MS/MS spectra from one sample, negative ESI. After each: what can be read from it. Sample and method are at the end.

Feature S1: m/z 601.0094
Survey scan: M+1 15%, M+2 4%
78.9591 100 O3P-
96.9697 7 H2O4P-
111.0200 3
158.9257 5
180.9076 3
198.9180 6
211.0016 6
278.8719 3
294.9392 3
312.9502 21
323.0295 4
381.9718 5
402.9951 4
406.9669 4
424.9768 39 C9H12N2NaO12P2-
Call: Likely Uridine 5'-diphosphoglucuronic acid, O=C(O)C1OC(OP(=O)(O)OP(=O)(O)OCC2OC(n3ccc(=O)[nH]c3=O)C(O)C2O)C(O)C(O)C1O or a close isomer (C15H22N2O18P2, [M+Na-2H]-). Class: Pyrimidine nucleotides. This ion alone may not settle the call. Retention 8.3 min. Collision energy 77.

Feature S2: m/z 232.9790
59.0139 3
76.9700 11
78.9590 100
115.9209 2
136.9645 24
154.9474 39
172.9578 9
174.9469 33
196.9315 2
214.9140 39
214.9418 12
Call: Reads as inorganic or metal-containing ion. The spectrum may be mixed. Retention 8.1 min. Collision energy 77.

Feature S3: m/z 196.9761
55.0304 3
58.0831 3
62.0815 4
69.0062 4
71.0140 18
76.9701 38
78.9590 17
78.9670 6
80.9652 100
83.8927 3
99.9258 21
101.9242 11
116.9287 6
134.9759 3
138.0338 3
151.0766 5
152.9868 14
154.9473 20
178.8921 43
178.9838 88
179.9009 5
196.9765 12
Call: C4H5O7S-; most likely C4H6O7S as [M-H]-. No structure assigned. The spectrum may be mixed. Retention 8.2 min. Collision energy 77.

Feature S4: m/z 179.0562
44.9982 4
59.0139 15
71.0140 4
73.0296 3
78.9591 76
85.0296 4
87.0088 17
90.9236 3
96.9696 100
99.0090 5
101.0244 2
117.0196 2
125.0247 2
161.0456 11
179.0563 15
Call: The ion is C6H11O6-. Some main peaks are unassigned, so the spectrum may be mixed. The spectrum may be mixed. Retention 8.2 min. Collision energy 77.

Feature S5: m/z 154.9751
59.0139 22 C2H3O2- acetate or sugar cross-ring ion
76.9700 5
78.9591 100 O3P- metaphosphate
96.9696 18 H2O4P- dihydrogen phosphate
154.9752 6 precursor
Call: [M-H]- of C2H5O6P, probably 2-Phosphoglycolic Acid, O=C(O)COP(=O)(O)O. Class: Organic phosphoric acids and derivatives. The spectrum may be mixed. Retention 8.1 min. Collision energy 77.
Possible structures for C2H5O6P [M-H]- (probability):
  82% 2-Phosphoglycolic Acid, O=C(O)COP(=O)(O)O
  18% none of these

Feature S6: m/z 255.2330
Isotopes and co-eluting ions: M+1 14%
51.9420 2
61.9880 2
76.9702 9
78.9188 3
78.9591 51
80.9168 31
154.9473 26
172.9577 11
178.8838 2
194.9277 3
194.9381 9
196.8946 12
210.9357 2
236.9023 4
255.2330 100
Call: Best ion formula, uncertain: C16H31O2-. Some main peaks are unassigned, so the spectrum may be mixed. Retention 8.1 min. Collision energy 77.

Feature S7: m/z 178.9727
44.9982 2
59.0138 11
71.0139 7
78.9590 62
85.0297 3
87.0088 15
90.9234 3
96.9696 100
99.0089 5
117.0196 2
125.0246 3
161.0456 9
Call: Reads as salt cluster ion (C2H5O6PNa-). The spectrum may be mixed. Retention 8.2 min. Collision energy 77.

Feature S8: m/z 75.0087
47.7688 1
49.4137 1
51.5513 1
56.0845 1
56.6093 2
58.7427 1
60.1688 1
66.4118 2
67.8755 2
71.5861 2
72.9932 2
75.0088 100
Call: The ion is C2H3O3-. This scan alone may not settle the call. Retention 8.3 min. Collision energy 77.

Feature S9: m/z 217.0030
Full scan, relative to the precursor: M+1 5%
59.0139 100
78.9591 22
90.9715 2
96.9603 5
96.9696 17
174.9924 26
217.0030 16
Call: Mass differences fit C2H2O to 174.9924. By mass alone: 59.0139 C2H3O2-. Tentative formulas, best first: C4H11O6P2- 0.31. Retention 8.2 min. Collision energy 77.

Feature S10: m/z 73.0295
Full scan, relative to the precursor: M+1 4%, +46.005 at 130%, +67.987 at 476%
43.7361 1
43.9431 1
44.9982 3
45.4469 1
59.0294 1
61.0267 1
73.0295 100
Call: The ion is C3H5O2-. Retention 8.2 min. Collision energy 77.

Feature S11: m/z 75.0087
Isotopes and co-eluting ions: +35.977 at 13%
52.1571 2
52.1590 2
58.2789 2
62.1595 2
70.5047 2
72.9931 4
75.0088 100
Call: The ion is C2H3O3-. This scan alone may not settle the call. Retention 8.2 min. Collision energy 77.

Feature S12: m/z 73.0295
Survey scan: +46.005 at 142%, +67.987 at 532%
44.9982 3 CHO2- (loss of C2H4)
50.5938 1
55.9932 1
73.0295 100 precursor
Call: The ion is C3H5O2-. Retention 8.2 min. Collision energy 77.
Possible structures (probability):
  5% propionate, CCC(=O)O as [M-H]-
  5% Hydroxyacetone, CC(=O)CO as [M-H]-
  3% Glycerol, OCC(O)CO as [M-H-H2O]-
  3% Methyl acetate, COC(C)=O as [M-H]-
  84% none of these

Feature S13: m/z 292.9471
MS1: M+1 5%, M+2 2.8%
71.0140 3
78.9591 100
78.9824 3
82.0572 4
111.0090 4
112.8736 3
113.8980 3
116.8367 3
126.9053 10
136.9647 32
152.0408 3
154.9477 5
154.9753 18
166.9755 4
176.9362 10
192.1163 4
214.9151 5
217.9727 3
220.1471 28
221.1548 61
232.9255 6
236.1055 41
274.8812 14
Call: Reads as inorganic or metal-containing ion. Retention 8.3 min. Collision energy 77.

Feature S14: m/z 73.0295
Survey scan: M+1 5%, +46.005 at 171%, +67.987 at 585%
44.9982 4 CHO2- (loss of C2H4)
51.9874 1
73.0296 100 precursor
Call: The ion is C3H5O2-. Retention 8.3 min. Collision energy 77.
Possible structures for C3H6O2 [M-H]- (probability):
  10% propionate, CCC(=O)O
  5% Hydroxyacetone, CC(=O)CO
  3% Methyl acetate, COC(C)=O
  82% none of these

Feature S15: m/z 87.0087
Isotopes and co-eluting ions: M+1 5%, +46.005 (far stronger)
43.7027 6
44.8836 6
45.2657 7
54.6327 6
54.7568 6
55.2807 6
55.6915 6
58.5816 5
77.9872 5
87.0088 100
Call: The ion is C3H3O3-. This scan alone may not settle the call. Retention 8.3 min. Collision energy 77.

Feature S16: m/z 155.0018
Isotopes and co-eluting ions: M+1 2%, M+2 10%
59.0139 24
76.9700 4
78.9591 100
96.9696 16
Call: Reads as inorganic or metal-containing ion. Retention 8.1 min. Collision energy 77.

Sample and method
Organism or sample type: Mus musculus
Instrument: Thermo orbitrap exploris 240
Time: 24 h
Genotype: MBC knockout
Treatment: 13C-labelled BCAA (Leu, Ile, Val) tracer
Material: differentiated brown adipocytes
This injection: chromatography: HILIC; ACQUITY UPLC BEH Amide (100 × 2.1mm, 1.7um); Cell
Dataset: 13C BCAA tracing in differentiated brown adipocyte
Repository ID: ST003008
